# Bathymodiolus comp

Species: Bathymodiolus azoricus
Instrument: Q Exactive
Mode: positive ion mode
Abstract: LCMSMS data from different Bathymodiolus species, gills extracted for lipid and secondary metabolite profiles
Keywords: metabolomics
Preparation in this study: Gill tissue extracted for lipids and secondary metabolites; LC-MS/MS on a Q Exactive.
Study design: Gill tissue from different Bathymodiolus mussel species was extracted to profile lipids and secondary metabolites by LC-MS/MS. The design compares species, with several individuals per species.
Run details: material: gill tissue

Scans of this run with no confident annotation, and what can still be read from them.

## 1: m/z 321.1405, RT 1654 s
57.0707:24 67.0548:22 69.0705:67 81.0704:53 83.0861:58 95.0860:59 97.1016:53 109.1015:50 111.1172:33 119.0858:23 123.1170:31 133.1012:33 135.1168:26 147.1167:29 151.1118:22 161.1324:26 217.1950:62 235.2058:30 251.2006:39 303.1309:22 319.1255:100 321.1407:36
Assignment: Losses from the precursor: H2O to 303.1309. By mass alone: 151.1118 C10H15O+, 135.1168 C10H15+, 133.1012 C10H13+, 123.1170 C9H15+, 119.0858 C9H11+, 111.1172 C8H15+, 109.1015 C8H13+, 97.1016 C7H13+, 95.0860 C7H11+, 83.0861 C6H11+, 81.0704 C6H9+, 69.0705 C5H9+, 67.0548 C5H7+. No confident formula. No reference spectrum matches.

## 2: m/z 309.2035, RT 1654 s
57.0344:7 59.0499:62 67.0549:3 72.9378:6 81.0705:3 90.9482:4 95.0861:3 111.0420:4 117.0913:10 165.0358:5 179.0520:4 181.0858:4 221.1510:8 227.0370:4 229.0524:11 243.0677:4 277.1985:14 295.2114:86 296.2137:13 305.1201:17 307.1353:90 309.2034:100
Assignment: Best ion formula, uncertain: C16H30NaO4+. A better scan would help confirm this. Much of the strong signal is not assigned to this ion.

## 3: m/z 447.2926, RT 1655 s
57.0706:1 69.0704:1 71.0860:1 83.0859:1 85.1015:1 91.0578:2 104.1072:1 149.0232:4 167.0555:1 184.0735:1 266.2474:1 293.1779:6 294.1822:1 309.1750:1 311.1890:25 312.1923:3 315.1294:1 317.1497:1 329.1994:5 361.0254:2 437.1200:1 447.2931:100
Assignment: Composition C21H44NaO8+; not identified further. This ion alone may not settle the call.

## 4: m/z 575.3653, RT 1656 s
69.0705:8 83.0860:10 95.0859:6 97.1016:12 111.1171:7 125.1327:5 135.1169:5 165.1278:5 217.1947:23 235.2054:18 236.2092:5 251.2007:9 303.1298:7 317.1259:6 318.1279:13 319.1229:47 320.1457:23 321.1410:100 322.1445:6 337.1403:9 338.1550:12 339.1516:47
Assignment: By mass alone: 135.1169 C10H15+, 111.1171 C8H15+, 97.1016 C7H13+, 95.0859 C7H11+, 83.0860 C6H11+, 69.0705 C5H9+. No confident formula. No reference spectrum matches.

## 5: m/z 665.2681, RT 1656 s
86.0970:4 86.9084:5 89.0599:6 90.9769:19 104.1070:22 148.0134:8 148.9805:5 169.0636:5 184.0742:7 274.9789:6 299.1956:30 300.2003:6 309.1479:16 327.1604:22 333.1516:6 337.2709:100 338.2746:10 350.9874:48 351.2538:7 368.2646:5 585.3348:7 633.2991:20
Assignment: By mass alone: 104.1070 C5H14NO+, 89.0599 C4H9O2+. Often a marker: 104.1070 (choline); isomers are possible. No confident formula. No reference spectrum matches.

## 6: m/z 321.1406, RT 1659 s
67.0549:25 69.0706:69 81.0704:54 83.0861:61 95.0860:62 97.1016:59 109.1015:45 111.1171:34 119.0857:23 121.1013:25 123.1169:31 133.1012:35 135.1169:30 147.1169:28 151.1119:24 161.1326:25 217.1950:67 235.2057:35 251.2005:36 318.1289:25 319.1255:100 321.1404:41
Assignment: By mass alone: 151.1119 C10H15O+, 135.1169 C10H15+, 133.1012 C10H13+, 123.1169 C9H15+, 121.1013 C9H13+, 119.0857 C9H11+, 111.1171 C8H15+, 109.1015 C8H13+, 97.1016 C7H13+, 95.0860 C7H11+, 83.0861 C6H11+, 81.0704 C6H9+, 69.0706 C5H9+, 67.0549 C5H7+. No confident formula. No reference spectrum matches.

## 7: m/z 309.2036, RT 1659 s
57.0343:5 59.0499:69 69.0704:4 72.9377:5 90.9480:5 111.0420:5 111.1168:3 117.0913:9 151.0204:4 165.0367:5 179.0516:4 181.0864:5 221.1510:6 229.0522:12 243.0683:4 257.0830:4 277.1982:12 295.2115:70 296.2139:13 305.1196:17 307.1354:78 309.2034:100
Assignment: Best ion formula, uncertain: C16H30NaO4+. A better scan would help confirm this.

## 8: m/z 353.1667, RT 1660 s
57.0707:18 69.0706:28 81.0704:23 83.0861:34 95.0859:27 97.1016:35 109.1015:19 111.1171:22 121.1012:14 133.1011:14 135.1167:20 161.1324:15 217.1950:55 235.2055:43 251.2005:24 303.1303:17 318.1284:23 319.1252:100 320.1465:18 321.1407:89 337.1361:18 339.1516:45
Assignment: Losses from the precursor: CH4O to 321.1407. By mass alone: 161.1324 C12H17+, 135.1167 C10H15+, 133.1011 C10H13+, 121.1012 C9H13+, 111.1171 C8H15+, 109.1015 C8H13+, 97.1016 C7H13+, 95.0859 C7H11+, 83.0861 C6H11+, 81.0704 C6H9+, 69.0706 C5H9+. Candidate ion formulas, none certain: C23H26ClO+ (74% of fragment height). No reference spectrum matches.

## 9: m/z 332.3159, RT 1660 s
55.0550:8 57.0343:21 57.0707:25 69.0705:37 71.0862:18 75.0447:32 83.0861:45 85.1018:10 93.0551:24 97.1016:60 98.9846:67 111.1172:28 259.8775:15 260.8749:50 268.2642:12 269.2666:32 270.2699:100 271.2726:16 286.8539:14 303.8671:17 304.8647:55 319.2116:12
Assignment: Best ion formula, uncertain: C19H42NO3+.

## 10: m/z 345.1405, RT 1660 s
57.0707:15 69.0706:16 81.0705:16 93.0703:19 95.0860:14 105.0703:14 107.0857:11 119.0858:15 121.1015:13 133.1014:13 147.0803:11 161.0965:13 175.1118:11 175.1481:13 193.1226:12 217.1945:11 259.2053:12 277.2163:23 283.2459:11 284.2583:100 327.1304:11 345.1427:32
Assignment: Losses from the precursor: H2O to 327.1304. By mass alone: 133.1014 C10H13+, 121.1015 C9H13+, 119.0858 C9H11+, 107.0857 C8H11+, 105.0703 C8H9+, 95.0860 C7H11+, 93.0703 C7H9+, 81.0705 C6H9+, 69.0706 C5H9+. No confident formula. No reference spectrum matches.

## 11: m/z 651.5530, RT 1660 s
59.0498:3 75.9391:2 84.9248:2 86.0967:3 90.9770:3 97.0721:2 104.1075:11 132.1605:2 147.9414:2 173.8718:2 179.0841:2 184.0744:2 293.1796:2 299.1944:13 311.1900:4 315.1301:7 317.1461:3 321.1415:3 334.8222:2 337.2712:100[C19H38NaO3+] 338.2747:7 364.2263:2
Assignment: C38H76NaO6+; most likely C19H38O3 as [2M+Na]+. No structure assigned. This ion alone may not settle the call.

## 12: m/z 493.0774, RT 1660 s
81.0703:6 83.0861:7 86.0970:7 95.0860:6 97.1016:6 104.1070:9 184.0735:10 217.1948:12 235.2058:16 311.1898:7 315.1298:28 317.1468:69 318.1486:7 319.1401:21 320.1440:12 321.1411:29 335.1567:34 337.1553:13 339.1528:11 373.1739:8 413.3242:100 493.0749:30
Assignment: By mass alone: 104.1070 C5H14NO+, 97.1016 C7H13+, 95.0860 C7H11+, 86.0970 C5H12N+, 83.0861 C6H11+, 81.0703 C6H9+. No confident formula. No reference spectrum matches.

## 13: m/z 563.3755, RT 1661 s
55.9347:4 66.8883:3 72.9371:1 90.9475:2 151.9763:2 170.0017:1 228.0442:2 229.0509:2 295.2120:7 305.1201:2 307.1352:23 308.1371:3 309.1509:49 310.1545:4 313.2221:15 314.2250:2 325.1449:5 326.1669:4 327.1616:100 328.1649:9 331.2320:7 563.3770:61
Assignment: Composition C27H56NaO10+; not identified further. This ion alone may not settle the call.

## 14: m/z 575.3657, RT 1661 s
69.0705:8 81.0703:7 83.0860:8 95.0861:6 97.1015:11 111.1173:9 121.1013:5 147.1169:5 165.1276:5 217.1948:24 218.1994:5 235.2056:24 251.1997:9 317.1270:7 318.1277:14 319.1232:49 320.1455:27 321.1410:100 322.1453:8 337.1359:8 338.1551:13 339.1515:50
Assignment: By mass alone: 165.1276 C11H17O+, 147.1169 C11H15+, 121.1013 C9H13+, 111.1173 C8H15+, 97.1015 C7H13+, 95.0861 C7H11+, 83.0860 C6H11+, 81.0703 C6H9+, 69.0705 C5H9+. No confident formula. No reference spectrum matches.

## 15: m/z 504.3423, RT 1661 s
62.0606:1 66.8998:2 86.0970:16[C5H12N+] 104.1074:63[C5H14NO+] 105.1108:1 146.9816:4[C2H5NaO4P+] 217.1956:1 315.1295:4 316.1335:2 317.1495:7[C13H27NaO5P+] 318.1486:4 319.1423:7 335.1571:3 336.1593:1 337.1534:3 363.2898:5[C23H39O3+] 445.2690:100[C21H43NaO6P+] 446.2730:12 473.0667:1 490.0841:2 491.0777:7 504.3447:3[C24H52NNaO6P+ precursor]
Assignment: A weak lead: LPC O-16:0, C24H52NO6P, [M+Na]+.

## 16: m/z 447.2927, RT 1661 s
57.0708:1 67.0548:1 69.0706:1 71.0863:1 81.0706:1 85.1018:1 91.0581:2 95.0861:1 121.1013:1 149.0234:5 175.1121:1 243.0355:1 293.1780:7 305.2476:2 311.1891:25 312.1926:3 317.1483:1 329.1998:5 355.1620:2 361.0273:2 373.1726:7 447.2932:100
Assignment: Composition C21H44NaO8+; not identified further. This ion alone may not settle the call.

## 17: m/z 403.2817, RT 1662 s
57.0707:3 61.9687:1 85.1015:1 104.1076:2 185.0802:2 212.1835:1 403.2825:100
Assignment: Composition C23H40NaO4+; not identified further. This ion alone may not settle the call.

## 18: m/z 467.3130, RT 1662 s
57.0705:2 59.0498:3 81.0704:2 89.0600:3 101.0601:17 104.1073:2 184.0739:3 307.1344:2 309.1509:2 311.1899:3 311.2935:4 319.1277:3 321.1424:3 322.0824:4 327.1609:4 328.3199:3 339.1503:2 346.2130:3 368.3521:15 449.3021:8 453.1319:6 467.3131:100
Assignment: By mass alone: 104.1073 C5H14NO+, 101.0601 C5H9O2+, 89.0600 C4H9O2+, 81.0704 C6H9+, 59.0498 C3H7O+, 57.0705 C4H9+. Often a marker: 89.0600 (polyethylene glycol unit); isomers are possible. No confident formula. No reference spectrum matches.

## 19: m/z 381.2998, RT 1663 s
57.0707:31[C4H9+] 67.0549:46[C5H7+] 69.0705:22[C5H9+] 81.0704:74[C6H9+] 83.0861:23[C6H11+] 93.0704:36[C7H9+] 95.0860:84[C7H11+] 107.0859:41[C8H11+] 109.1015:55[C8H13+] 121.1014:56[C9H13+] 123.1170:26[C9H15+] 131.0856:26[C10H11+] 135.1169:43[C10H15+] 149.1326:24[C11H17+] 159.1170:23[C12H15+] 163.1483:19[C12H19+] 173.1327:31[C13H17+] 177.1638:31[C13H21+] 187.1484:19[C14H19+] 191.1794:30[C14H23+] 271.2420:71[C20H31+] 289.2524:100[C20H33O+]
Assignment: C23H41O4+; most likely C23H40O4 as [M+H]+. No structure assigned. Likely class: Glycerolipids.

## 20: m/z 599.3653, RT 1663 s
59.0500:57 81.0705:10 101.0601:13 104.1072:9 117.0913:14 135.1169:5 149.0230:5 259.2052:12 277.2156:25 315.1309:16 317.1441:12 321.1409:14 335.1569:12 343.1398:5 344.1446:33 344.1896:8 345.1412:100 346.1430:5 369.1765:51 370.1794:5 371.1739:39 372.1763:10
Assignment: By mass alone: 135.1169 C10H15+, 117.0913 C6H13O2+, 104.1072 C5H14NO+, 101.0601 C5H9O2+, 81.0705 C6H9+. No confident formula. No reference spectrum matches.

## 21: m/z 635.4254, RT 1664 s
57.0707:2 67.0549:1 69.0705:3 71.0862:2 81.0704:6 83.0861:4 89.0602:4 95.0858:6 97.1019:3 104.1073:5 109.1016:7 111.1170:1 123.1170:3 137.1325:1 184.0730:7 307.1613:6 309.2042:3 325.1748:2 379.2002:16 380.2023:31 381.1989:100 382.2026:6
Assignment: By mass alone: 109.1016 C8H13+, 95.0858 C7H11+, 81.0704 C6H9+. No confident formula. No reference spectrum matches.

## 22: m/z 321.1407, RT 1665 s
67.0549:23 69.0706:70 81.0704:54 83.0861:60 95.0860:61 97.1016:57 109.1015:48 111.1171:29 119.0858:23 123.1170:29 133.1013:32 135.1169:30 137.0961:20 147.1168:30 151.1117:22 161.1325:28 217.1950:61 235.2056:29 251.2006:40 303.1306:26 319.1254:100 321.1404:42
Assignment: Losses from the precursor: H2O to 303.1306. By mass alone: 137.0961 C9H13O+, 135.1169 C10H15+, 133.1013 C10H13+, 123.1170 C9H15+, 119.0858 C9H11+, 111.1171 C8H15+, 109.1015 C8H13+, 97.1016 C7H13+, 95.0860 C7H11+, 83.0861 C6H11+, 81.0704 C6H9+, 69.0706 C5H9+, 67.0549 C5H7+. No confident formula. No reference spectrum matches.
